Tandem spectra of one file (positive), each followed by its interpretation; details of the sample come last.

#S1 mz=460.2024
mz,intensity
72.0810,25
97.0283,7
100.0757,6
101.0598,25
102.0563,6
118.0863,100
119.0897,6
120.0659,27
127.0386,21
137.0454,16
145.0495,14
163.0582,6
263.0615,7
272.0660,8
Small ions: 137.0454 C5H5N4O+, 127.0386 C6H7O3+, 120.0659 C4H10NO3+, 118.0863 C5H12NO2+, 101.0598 C5H9O2+, 100.0757 C5H10NO+, 97.0283 C5H5O2+, 72.0810 C4H10N+. Formula candidates: C18H30N5O9+ (84% of fragment height). tR 16 s.

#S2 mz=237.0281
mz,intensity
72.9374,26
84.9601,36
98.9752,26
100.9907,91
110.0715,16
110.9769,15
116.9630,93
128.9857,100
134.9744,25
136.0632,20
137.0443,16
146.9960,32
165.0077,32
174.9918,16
Formula candidates: C5H9N4O5S+ (75% of fragment height). tR 23 s.

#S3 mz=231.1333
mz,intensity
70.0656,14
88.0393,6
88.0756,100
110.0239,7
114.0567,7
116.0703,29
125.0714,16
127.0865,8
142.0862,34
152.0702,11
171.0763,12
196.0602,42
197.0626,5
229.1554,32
C10H19N2O4+; most likely C10H18N2O4 as [M+H]+. No structure assigned. Estimated probability 0.89. tR 24 s.
Fragment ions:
  m/z 171.0763 C7H11N2O3+
  m/z 152.0702 C8H10NO2+
  m/z 142.0862 C7H12NO2+
  m/z 127.0865 C6H11N2O+
  m/z 125.0714 C6H9N2O+
  m/z 116.0703 C5H10NO2+
  m/z 110.0239 C5H4NO2+
  m/z 88.0756 C4H10NO+
  m/z 88.0393 C3H6NO2+
  m/z 70.0656 C4H8N+

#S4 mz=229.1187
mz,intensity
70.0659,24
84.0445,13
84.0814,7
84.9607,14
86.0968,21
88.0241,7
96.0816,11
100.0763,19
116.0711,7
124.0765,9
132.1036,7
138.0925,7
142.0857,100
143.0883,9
Ion formula probably C10H17N2O4+. The call may need more than this one scan. Estimated probability 0.76. tR 35 s.
Fragment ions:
  m/z 142.0857 C7H12NO2+
  m/z 116.0711 C5H10NO2+
  m/z 100.0763 C5H10NO+
  m/z 86.0968 C5H12N+
  m/z 84.0814 C5H10N+
  m/z 84.0445 C4H6NO+

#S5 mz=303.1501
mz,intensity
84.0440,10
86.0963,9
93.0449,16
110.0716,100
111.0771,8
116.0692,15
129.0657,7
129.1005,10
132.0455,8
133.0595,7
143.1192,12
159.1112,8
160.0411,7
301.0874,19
Small ions: 129.0657 C5H9N2O2+, 93.0449 C5H5N2+, 86.0963 C5H12N+, 84.0440 C4H6NO+. tR 42 s.

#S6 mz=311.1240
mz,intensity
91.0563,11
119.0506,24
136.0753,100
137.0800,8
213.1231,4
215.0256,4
[M+H]+ of C14H18N2O6; a weak lead is tyrosylglutamic acid, NC(Cc1ccc(O)cc1)C(=O)NC(CCC(=O)O)C(=O)O or something close to it. Class: Carboxylic acids and derivatives. Estimated probability 0.67. tR 47 s.
Structure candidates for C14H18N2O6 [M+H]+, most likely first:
  tyrosylglutamic acid, NC(Cc1ccc(O)cc1)C(=O)NC(CCC(=O)O)C(=O)O 67%
  not listed 33%
Fragment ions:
  m/z 213.1231 C10H17N2O3+
  m/z 136.0753 C8H10NO+

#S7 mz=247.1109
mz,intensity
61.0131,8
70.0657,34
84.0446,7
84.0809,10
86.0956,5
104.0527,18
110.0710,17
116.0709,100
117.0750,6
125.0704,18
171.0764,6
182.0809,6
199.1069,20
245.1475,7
[M+H]+ of C10H18N2O3S; probably Methionylproline, CSCCC(N)C(=O)N1CCCC1C(=O)O or a near isomer. Estimated probability 0.70. tR 169 s.
Structure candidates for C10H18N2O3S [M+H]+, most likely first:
  Methionylproline, CSCCC(N)C(=O)N1CCCC1C(=O)O 70%
  not listed 30%
Fragment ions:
  m/z 199.1069 C9H15N2O3+
  m/z 182.0809 C9H12NO3+
  m/z 171.0764 C7H11N2O3+
  m/z 125.0704 C6H9N2O+
  m/z 116.0709 C5H10NO2+
  m/z 104.0527 C4H10NS+
  m/z 86.0956 C5H12N+
  m/z 84.0809 C5H10N+
  m/z 84.0446 C4H6NO+
  m/z 70.0657 C4H8N+

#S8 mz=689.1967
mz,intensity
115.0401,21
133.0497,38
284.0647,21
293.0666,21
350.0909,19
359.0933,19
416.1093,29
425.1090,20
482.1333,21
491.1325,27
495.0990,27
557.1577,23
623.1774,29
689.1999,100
No annotation. tR 171 s.

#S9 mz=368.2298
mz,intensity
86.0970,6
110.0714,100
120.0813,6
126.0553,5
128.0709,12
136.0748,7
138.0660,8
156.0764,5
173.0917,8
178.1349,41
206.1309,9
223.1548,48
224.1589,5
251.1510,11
[M+H]+ of C17H29N5O4; a weak lead is CC(C)CC(NC(=O)C(N)Cc1cnc[nH]1)C(=O)NC(C(=O)O)C(C)C or something close to it. Estimated probability 0.51. tR 172 s.
Fragment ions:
  m/z 251.1510 C14H21NO3+•
  m/z 223.1548 C11H19N4O+
  m/z 178.1349 C12H18O+•
  m/z 173.0917 C7H13N2O3+
  m/z 156.0764 C6H10N3O2+
  m/z 138.0660 C6H8N3O+
  m/z 136.0748 C8H10NO+
  m/z 128.0709 C6H10NO2+
  m/z 126.0553 C6H8NO2+
  m/z 120.0813 C8H10N+
  m/z 110.0714 C5H8N3+
  m/z 86.0970 C5H12N+

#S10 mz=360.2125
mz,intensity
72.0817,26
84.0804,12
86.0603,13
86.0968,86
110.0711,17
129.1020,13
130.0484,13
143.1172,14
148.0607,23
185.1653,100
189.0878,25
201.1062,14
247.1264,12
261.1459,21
[M+H]+ of C16H29N3O6; a weak lead is Leu-Val-Glu, CC(C)CC(N)C(=O)NC(C(=O)NC(CCC(=O)O)C(=O)O)C(C)C or something close to it. Estimated probability 0.51. tR 175 s.
Structure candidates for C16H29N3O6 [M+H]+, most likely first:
  Leu-Val-Glu, CC(C)CC(N)C(=O)NC(C(=O)NC(CCC(=O)O)C(=O)O)C(C)C 8%
  Ile-Val-Glu, CCC(C)C(N)C(=O)NC(C(=O)NC(CCC(=O)O)C(=O)O)C(C)C 6%
  not listed 86%
Fragment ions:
  m/z 261.1459 C14H19N3O2+•
  m/z 185.1653 C10H21N2O+
  m/z 148.0607 C5H10NO4+
  m/z 143.1172 C7H15N2O+
  m/z 129.1020 C6H13N2O+
  m/z 110.0711 C5H8N3+
  m/z 86.0968 C5H12N+
  m/z 86.0603 C4H8NO+
  m/z 84.0804 C5H10N+

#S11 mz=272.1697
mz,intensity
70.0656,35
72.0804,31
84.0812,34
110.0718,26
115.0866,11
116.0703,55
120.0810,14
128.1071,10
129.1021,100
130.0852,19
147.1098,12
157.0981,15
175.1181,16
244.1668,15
Small ions: 129.1021 C6H13N2O+, 128.1071 C7H14NO+, 115.0866 C5H11N2O+, 84.0812 C5H10N+, 72.0804 C4H10N+, 70.0656 C4H8N+. tR 176 s.

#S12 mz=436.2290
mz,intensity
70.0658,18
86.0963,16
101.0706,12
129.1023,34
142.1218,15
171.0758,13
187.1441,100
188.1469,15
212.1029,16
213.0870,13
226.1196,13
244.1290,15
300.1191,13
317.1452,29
Small ions: 171.0758 C7H11N2O3+, 129.1023 C6H13N2O+, 101.0706 C4H9N2O+, 86.0963 C5H12N+. tR 180 s.

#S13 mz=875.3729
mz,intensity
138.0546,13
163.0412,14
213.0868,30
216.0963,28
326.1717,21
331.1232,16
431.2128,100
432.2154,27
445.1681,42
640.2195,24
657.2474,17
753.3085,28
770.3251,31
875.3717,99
Small ions: 138.0546 C7H8NO2+. tR 186 s.

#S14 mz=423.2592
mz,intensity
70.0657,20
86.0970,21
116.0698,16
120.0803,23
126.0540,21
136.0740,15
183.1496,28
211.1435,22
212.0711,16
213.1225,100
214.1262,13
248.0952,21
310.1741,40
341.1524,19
Ion formula probably C21H35N4O5+. Estimated probability 0.77. tR 192 s.
Structure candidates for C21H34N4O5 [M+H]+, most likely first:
  CCC(C)C(N)C(=O)N1CCCC1C(=O)N1CCCC1C(=O)N1CCCC1C(=O)O (in silico) 6%
  CC(C)CC(N)C(=O)N1CCCC1C(=O)N1CCCC1C(=O)N1CCCC1C(=O)O (in silico) 4%
  CCC(C)C(NC(=O)C1CCCN1)C(=O)N1CCCC1C(=O)N1CCCC1C(=O)O (in silico) 3%
  not listed 87%
Fragment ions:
  m/z 310.1741 C15H24N3O4+
  m/z 213.1225 C10H17N2O3+
  m/z 211.1435 C11H19N2O2+
  m/z 136.0740 C6H8N4+•
  m/z 126.0540 C6H8NO2+
  m/z 120.0803 C8H10N+
  m/z 116.0698 C5H10NO2+
  m/z 86.0970 C5H12N+
  m/z 70.0657 C4H8N+

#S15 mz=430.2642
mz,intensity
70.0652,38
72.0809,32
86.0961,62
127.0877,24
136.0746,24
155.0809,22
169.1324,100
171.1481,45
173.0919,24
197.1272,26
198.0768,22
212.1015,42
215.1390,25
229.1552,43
Small ions: 155.0809 C7H11N2O2+, 86.0961 C5H12N+, 72.0809 C4H10N+, 70.0652 C4H8N+. tR 194 s.

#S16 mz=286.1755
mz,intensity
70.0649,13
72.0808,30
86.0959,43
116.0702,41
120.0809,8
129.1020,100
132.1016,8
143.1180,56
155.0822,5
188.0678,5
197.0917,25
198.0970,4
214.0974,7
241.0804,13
[M+H]+ of C13H23N3O4; a weak lead is Gly-Ile-Pro, CCC(C)C(NC(=O)CN)C(=O)N1CCCC1C(=O)O or something close to it. Estimated probability 0.52. tR 194 s.
Structure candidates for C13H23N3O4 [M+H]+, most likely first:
  Gly-Ile-Pro, CCC(C)C(NC(=O)CN)C(=O)N1CCCC1C(=O)O 30%
  Gly-Leu-Pro, CC(C)CC(NC(=O)CN)C(=O)N1CCCC1C(=O)O 7%
  not listed 63%
Fragment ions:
  m/z 197.0917 C9H13N2O3+
  m/z 143.1180 C7H15N2O+
  m/z 132.1016 C6H14NO2+
  m/z 129.1020 C6H13N2O+
  m/z 120.0809 C8H10N+
  m/z 116.0702 C5H10NO2+
  m/z 86.0959 C5H12N+
  m/z 72.0808 C4H10N+
  m/z 70.0649 C4H8N+

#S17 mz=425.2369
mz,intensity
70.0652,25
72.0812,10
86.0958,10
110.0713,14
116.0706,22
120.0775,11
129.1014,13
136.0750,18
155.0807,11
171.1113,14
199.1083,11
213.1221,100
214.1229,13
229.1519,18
Ion formula probably C20H33N4O6+. A better scan would help confirm this. Estimated probability 0.88. tR 202 s.
Fragment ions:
  m/z 213.1221 C10H17N2O3+
  m/z 171.1113 C8H15N2O2+
  m/z 155.0807 C7H11N2O2+
  m/z 136.0750 C8H10NO+
  m/z 129.1014 C6H13N2O+
  m/z 116.0706 C5H10NO2+
  m/z 110.0713 C5H8N3+
  m/z 86.0958 C5H12N+
  m/z 72.0812 C4H10N+
  m/z 70.0652 C4H8N+

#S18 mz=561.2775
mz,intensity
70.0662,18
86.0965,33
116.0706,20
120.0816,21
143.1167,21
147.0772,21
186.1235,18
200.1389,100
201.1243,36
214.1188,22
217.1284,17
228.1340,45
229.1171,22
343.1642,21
Small ions: 116.0706 C5H10NO2+, 86.0965 C5H12N+. tR 204 s.

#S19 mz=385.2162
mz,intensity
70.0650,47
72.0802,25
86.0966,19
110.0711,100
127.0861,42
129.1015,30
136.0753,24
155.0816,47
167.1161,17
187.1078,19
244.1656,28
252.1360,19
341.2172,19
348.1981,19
Small ions: 136.0753 C8H10NO+, 127.0861 C6H11N2O+, 86.0966 C5H12N+, 72.0802 C4H10N+, 70.0650 C4H8N+. tR 205 s.

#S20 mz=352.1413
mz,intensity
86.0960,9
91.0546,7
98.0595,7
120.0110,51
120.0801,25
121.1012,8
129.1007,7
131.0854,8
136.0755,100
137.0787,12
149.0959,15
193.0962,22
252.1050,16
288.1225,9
Small ions: 149.0959 C10H13O+, 136.0755 C8H10NO+, 131.0854 C10H11+, 121.1012 C9H13+, 120.0801 C8H10N+, 91.0546 C7H7+, 86.0960 C5H12N+. tR 205 s.

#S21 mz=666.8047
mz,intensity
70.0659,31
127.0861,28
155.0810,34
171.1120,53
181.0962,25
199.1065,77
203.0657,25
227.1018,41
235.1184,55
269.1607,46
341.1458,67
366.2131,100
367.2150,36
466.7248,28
Small ions: 155.0810 C7H11N2O2+, 127.0861 C6H11N2O+. tR 207 s.

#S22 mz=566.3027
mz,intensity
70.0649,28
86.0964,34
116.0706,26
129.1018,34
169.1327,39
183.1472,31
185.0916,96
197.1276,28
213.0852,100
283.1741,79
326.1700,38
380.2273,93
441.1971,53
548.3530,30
Small ions: 129.1018 C6H13N2O+, 116.0706 C5H10NO2+, 86.0964 C5H12N+, 70.0649 C4H8N+. tR 210 s.

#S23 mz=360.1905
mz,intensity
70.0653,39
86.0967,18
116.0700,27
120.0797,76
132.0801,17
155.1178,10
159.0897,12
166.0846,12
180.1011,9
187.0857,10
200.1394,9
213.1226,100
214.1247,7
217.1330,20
[M+H]+ of C19H25N3O4; probably Phe-Pro-Pro, NC(Cc1ccccc1)C(=O)N1CCCC1C(=O)N1CCCC1C(=O)O or a near isomer. Estimated probability 0.74. tR 214 s.
Structure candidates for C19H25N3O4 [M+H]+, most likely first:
  Phe-Pro-Pro, NC(Cc1ccccc1)C(=O)N1CCCC1C(=O)N1CCCC1C(=O)O 74%
  not listed 26%
Fragment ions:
  m/z 217.1330 C13H17N2O+
  m/z 213.1226 C10H17N2O3+
  m/z 200.1394 C9H18N3O2+
  m/z 187.0857 C11H11N2O+
  m/z 180.1011 C10H14NO2+
  m/z 155.1178 C8H15N2O+
  m/z 132.0801 C9H10N+
  m/z 120.0797 C8H10N+
  m/z 116.0700 C5H10NO2+
  m/z 86.0967 C5H12N+
  m/z 70.0653 C4H8N+

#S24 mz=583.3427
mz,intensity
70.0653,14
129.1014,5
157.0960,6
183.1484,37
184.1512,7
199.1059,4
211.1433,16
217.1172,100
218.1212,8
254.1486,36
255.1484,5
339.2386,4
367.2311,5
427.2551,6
Ion formula probably C27H47N6O8+. Estimated probability 0.80. tR 218 s.
Structure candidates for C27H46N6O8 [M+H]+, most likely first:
  CCC(C)C(NC(=O)C1CCCN1)C(=O)NCC(=O)NC(C(=O)N1CCCC1C(=O)NC(C(=O)O)C(C)O)C(C)C (in silico) 13%
  CC(C)CC(NC=O)C(=O)N1CCCC1C(=O)NC(CCCCN)C(=O)N1CCCC1C(=O)NC(C(=O)O)C(C)O (in silico) 3%
  not listed 84%
Fragment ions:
  m/z 339.2386 C17H31N4O3+
  m/z 255.1484 C16H19N2O+
  m/z 254.1486 C12H20N3O3+
  m/z 217.1172 C9H17N2O4+
  m/z 211.1433 C11H19N2O2+
  m/z 183.1484 C10H19N2O+
  m/z 157.0960 C7H13N2O2+
  m/z 129.1014 C6H13N2O+
  m/z 70.0653 C4H8N+

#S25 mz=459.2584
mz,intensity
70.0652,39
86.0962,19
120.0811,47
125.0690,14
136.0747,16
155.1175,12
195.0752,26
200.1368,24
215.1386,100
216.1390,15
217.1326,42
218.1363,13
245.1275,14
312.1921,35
Ion formula probably C24H35N4O5+. Estimated probability 0.76. tR 222 s.
Structure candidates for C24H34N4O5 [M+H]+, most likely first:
  CC(C)C(NC(=O)C1CCCN1C(=O)C1CCCN1C(=O)C(N)Cc1ccccc1)C(=O)O (in silico) 11%
  CC(C)C(NC(=O)C1CCCN1C(=O)C(Cc1ccccc1)NC(=O)C1CCCN1)C(=O)O (in silico) 3%
  not listed 86%
Fragment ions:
  m/z 245.1275 C14H17N2O2+
  m/z 217.1326 C13H17N2O+
  m/z 215.1386 C10H19N2O3+
  m/z 195.0752 C9H11N2O3+
  m/z 155.1175 C8H15N2O+
  m/z 136.0747 C8H10NO+
  m/z 120.0811 C8H10N+
  m/z 86.0962 C5H12N+
  m/z 70.0652 C4H8N+

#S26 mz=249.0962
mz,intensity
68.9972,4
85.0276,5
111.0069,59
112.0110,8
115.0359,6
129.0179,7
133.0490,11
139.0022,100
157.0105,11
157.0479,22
C10H17O7+; most likely C10H16O7 as [M+H]+. No structure assigned. Some main peaks are unassigned, so the spectrum may be mixed. tR 223 s.

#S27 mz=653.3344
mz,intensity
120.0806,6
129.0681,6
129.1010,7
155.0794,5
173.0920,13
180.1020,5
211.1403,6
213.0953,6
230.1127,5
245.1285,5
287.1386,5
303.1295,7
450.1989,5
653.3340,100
Small ions: 120.0806 C8H10N+. tR 231 s.

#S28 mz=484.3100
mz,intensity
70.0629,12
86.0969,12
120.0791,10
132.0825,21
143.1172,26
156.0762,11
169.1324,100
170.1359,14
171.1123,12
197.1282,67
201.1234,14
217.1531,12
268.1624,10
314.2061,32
Small ions: 171.1123 C8H15N2O2+, 156.0762 C6H10N3O2+, 86.0969 C5H12N+. tR 232 s.

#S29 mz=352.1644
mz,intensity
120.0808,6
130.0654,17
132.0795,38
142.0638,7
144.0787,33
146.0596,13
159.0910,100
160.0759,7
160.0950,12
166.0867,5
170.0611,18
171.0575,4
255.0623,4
[M+H]+ of C20H21N3O3: H-phe-trp-oh, NC(Cc1ccccc1)C(=O)NC(Cc1c[nH]c2ccccc12)C(=O)O, or an isomer much like it. A better scan would help confirm this. Estimated probability 0.92. tR 236 s.
Structure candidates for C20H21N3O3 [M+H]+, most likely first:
  H-phe-trp-oh, NC(Cc1ccccc1)C(=O)NC(Cc1c[nH]c2ccccc12)C(=O)O 92%
  not listed 8%
Fragment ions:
  m/z 166.0867 C9H12NO2+
  m/z 160.0759 C10H10NO+
  m/z 159.0910 C10H11N2+
  m/z 146.0596 C9H8NO+
  m/z 142.0638 C10H8N+
  m/z 132.0795 C9H10N+
  m/z 130.0654 C9H8N+
  m/z 120.0808 C8H10N+

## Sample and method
Organism: Acinonyx jubatus
Instrument: maXis
Sample: health: unhealthy; method: C18 positive ESI maXis; material: feces; time: Day 21
Data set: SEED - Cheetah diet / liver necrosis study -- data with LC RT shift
